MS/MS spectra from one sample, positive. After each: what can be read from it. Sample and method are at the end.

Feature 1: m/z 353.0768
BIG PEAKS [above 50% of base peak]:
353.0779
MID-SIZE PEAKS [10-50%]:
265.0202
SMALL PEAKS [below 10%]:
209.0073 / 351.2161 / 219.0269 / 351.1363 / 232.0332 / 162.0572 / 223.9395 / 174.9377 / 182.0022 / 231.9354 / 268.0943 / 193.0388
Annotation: Best ion formula, uncertain: C18H18KO5+. Another ion of the same compound would help confirm this. Retention time: 0.2 min.

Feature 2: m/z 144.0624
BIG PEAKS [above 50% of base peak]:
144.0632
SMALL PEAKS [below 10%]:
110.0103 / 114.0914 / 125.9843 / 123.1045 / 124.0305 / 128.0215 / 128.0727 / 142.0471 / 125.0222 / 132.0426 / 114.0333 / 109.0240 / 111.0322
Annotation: Best ion formula, uncertain: C4H11NNaO3+. Another ion of the same compound would help confirm this. Retention time: 0.2 min.

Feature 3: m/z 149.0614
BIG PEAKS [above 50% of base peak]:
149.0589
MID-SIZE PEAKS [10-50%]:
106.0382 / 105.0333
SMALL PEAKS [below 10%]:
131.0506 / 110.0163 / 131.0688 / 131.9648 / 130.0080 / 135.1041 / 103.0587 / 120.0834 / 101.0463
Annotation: Best ion formula, uncertain: C9H9O2+. Retention time: 0.7 min.

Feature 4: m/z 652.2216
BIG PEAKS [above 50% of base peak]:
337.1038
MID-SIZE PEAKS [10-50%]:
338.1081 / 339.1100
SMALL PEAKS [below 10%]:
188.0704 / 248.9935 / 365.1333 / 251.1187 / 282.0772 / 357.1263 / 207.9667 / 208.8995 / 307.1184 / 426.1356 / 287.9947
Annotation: Best ion formula, uncertain: C36H36NaO10+. What was isolated is the M+1 isotope of that ion. (p = 0.82). Retention time: 1.9 min.

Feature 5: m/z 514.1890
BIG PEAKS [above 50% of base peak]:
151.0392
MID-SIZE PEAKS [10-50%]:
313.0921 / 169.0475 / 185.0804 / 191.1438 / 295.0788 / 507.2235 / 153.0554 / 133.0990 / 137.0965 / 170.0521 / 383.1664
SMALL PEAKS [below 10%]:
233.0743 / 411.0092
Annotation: Best ion formula, uncertain: C23H32NO12+. (p = 0.60). Retention time: 3.3 min.
Peak formulas, by exact mass: 133.0990 = C10H13+; 137.0965 = C9H13O+; 151.0392 = C8H7O3+; 153.0554 = C8H9O3+; 169.0475 = C8H9O4+; 185.0804 = C9H13O4+; 191.1438 = C13H19O+; 295.0788 = C14H15O7+; 313.0921 = C14H17O8+; 383.1664 = C19H27O8+ (loss of C4H5NO4)
Chance of each structure for C23H28O12 [M+NH4]+: 0.10 COc1cc(C(=O)OCC2OC(Oc3cc(OC)c(OC)c(OC)c3)C(O)C(O)C2O)ccc1O; 0.90 something else

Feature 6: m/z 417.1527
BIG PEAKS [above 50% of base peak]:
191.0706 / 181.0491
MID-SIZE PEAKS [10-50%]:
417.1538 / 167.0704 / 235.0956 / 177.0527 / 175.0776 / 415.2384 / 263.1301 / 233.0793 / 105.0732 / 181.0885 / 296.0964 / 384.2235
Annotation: Best ion formula, uncertain: C22H25O8+. The call may need more than this one scan. (p = 0.55). Retention time: 3.8 min.
Peak formulas, by exact mass: 167.0704 = C9H11O3+; 177.0527 = C10H9O3+; 181.0491 = C9H9O4+; 191.0706 = C11H11O3+; 233.0793 = C13H13O4+ (loss of C9H12O4); 235.0956 = C13H15O4+ (loss of C9H10O4); 417.1538 = C22H25O8+ precursor

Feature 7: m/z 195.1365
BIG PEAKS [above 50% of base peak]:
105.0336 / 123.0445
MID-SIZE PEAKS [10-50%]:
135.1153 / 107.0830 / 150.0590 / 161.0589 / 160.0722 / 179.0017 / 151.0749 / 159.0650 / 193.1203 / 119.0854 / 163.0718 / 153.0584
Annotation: Best ion formula, uncertain: C12H19O2+. (p = 0.69). Retention time: 4.4 min.
Peak formulas, by exact mass: 105.0336 = C7H5O+ (loss of C5H14O); 119.0854 = C9H11+ (loss of C3H8O2); 123.0445 = C7H7O2+ (loss of C5H12); 135.1153 = C10H15+ (loss of C2H4O2); 151.0749 = C9H11O2+ (loss of C3H8)
Chance of each structure for C12H18O2 [M+H]+: 0.30 C=C(C)C1CC=C(C)C(OC(C)=O)C1; 0.70 something else

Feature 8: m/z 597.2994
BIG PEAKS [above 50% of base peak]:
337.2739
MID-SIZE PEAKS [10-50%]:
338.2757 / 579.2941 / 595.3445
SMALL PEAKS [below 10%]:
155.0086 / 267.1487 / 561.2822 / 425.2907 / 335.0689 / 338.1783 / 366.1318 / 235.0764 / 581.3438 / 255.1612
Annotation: Tentatively the lipid LPI 18:2 (C27H49O12P, [M+H]+). (p = 0.58). Retention time: 5.7 min.
Peak formulas, by exact mass: 155.0086 = C3H8O5P+; 235.0764 = C16H11O2+; 335.0689 = C9H20O11P+; 337.2739 = C21H37O3+; 425.2907 = C24H41O6+ (loss of C3H9O6P); 561.2822 = C27H46O10P+ (loss of 2 H2O); 579.2941 = C27H48O11P+ (loss of H2O)

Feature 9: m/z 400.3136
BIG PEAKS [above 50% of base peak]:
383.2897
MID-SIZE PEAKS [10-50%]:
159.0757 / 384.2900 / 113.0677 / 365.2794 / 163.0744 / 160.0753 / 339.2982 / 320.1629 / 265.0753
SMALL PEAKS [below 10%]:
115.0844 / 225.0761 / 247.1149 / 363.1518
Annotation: Best ion formula, uncertain: C21H42N3O4+. Another ion of the same compound would help confirm this. (p = 0.53). Retention time: 5.8 min.
Peak formulas, by exact mass: 115.0844 = C5H11N2O+; 159.0757 = C6H11N2O3+; 160.0753 = C10H10NO+; 163.0744 = C10H11O2+; 339.2982 = C20H39N2O2+ (loss of CH3NO2); 365.2794 = C21H37N2O3+ (loss of H2O + NH3); 383.2897 = C21H39N2O4+ (loss of NH3)

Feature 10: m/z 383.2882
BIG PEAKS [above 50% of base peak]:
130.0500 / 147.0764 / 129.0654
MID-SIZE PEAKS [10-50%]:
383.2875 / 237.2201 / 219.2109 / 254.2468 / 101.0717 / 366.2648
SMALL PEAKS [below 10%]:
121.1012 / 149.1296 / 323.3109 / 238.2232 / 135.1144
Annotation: Likely formula C21H38N2O4 ([M+H]+, ion C21H39N2O4+). Class: Carboxylic acids and derivatives. (p = 0.96). Retention time: 5.9 min.
Peak formulas, by exact mass: 101.0717 = C4H9N2O+; 121.1012 = C9H13+; 129.0654 = C5H9N2O2+; 130.0500 = C5H8NO3+; 135.1144 = C10H15+; 147.0764 = C5H11N2O3+; 219.2109 = C16H27+ (loss of C5H12N2O4); 237.2201 = C16H29O+ (loss of C5H10N2O3); 254.2468 = C16H32NO+ (loss of C5H7NO3); 366.2648 = C21H36NO4+ (loss of NH3); 383.2875 = C21H39N2O4+ precursor

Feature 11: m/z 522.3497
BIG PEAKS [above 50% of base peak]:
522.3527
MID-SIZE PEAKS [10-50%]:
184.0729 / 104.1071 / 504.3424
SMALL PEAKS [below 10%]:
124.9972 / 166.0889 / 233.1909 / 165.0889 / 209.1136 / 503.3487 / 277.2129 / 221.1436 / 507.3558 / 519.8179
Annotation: Best ion formula, uncertain: C26H53NO7P+. This scan alone may not settle the call. (p = 0.70). Retention time: 6.0 min.
Peak formulas, by exact mass: 104.1071 = C5H14NO+; 165.0889 = C10H13O2+; 209.1136 = C12H17O3+; 233.1909 = C16H25O+; 277.2129 = C18H29O2+; 504.3424 = C26H51NO6P+ (loss of H2O); 522.3527 = C26H53NO7P+ precursor

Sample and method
Species: Homo sapiens
Mass spectrometer: maXis
Run details: material: skin swab
Title: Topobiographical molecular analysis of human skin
